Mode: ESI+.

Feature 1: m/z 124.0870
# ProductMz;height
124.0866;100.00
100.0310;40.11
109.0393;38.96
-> Best ion formula, uncertain: C6H10N3+. A better scan would help confirm this. Eluted at 7.3 min.

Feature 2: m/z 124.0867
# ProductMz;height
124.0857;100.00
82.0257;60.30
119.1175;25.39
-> Best ion formula, uncertain: C6H10N3+. A better scan would help confirm this. Eluted at 7.4 min.

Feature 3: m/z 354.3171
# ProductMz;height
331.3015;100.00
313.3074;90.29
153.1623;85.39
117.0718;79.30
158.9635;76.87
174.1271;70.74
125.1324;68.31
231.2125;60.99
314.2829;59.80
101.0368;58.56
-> Not annotated. Eluted at 7.5 min.

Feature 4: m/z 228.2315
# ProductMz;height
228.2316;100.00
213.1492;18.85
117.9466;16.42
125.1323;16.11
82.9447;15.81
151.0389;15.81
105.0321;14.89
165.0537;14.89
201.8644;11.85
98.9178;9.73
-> Best ion formula, uncertain: C14H30NO+. A better scan would help confirm this. Eluted at 7.6 min.

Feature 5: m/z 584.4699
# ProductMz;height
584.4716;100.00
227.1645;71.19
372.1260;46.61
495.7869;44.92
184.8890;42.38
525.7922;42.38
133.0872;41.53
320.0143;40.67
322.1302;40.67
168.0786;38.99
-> Best ion formula, uncertain: C30H66NO9+. A better scan would help confirm this. Some main peaks are unassigned, so the spectrum may be mixed. Eluted at 7.6 min.

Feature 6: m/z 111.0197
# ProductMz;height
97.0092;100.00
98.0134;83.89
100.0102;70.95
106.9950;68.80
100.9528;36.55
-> Best ion formula, uncertain: C2H8O3P+. A better scan would help confirm this. Some main peaks are unassigned, so the spectrum may be mixed. Eluted at 8.0 min.

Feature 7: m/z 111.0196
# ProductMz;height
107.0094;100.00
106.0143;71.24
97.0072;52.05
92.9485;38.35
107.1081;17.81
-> Best ion formula, uncertain: C2H8O3P+. A better scan would help confirm this. Some main peaks are unassigned, so the spectrum may be mixed. Eluted at 8.1 min.

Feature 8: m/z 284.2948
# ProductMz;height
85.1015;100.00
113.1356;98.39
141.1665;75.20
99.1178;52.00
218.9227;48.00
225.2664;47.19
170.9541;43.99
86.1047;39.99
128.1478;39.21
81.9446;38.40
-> Composition C18H38NO+; not identified further. Some main peaks are unassigned, so the spectrum may be mixed. Eluted at 8.3 min.

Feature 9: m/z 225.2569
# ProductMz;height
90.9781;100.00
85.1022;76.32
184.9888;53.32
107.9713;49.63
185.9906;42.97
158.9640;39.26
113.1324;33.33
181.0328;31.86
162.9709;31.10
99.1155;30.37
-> Composition C16H33+; not identified further. A better scan would help confirm this. Some main peaks are unassigned, so the spectrum may be mixed. Eluted at 8.3 min.

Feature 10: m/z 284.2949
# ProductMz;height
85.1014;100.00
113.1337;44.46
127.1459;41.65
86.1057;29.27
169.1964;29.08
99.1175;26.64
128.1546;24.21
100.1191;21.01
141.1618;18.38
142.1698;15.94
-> Composition C18H38NO+; not identified further. A better scan would help confirm this. Estimated probability 0.96. Eluted at 8.3 min.

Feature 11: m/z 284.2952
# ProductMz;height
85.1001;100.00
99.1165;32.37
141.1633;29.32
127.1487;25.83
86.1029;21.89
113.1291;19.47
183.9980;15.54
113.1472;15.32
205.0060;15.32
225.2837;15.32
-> Best ion formula, uncertain: C18H38NO+. A better scan would help confirm this. Estimated probability 0.90. Eluted at 8.3 min.

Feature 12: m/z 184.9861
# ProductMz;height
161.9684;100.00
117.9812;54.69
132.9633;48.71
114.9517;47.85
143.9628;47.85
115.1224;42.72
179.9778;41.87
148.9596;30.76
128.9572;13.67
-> Reads as inorganic or metal-containing ion. Estimated probability 0.80. Eluted at 8.5 min.

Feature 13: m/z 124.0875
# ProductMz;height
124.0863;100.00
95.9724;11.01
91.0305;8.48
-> Best ion formula, uncertain: C6H10N3+. A better scan would help confirm this. Eluted at 8.5 min.

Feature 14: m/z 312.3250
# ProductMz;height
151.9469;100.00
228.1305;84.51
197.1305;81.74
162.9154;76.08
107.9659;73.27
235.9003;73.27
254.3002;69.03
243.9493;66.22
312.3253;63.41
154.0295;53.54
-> Best ion formula, uncertain: C20H42NO+. A better scan would help confirm this. Eluted at 9.0 min.

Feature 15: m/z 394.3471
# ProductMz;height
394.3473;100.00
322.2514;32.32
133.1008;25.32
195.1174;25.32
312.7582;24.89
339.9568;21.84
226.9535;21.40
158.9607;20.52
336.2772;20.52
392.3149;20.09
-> Tentatively DODPA, CC(C)(C)CC(C)(C)c1ccc(Nc2ccc(C(C)(C)CC(C)(C)C)cc2)cc1 (C28H43N, [M+H]+). Some main peaks are unassigned, so the spectrum may be mixed. Eluted at 9.0 min.

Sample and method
Species named by the depositors: Homo sapiens
MS platform: maXis
Preparation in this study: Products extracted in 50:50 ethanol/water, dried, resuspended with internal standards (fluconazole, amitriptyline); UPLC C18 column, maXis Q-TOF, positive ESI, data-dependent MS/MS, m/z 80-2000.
Method: UPLC-Q-TOF maXis positive mode
Material: personal beauty product
Dataset: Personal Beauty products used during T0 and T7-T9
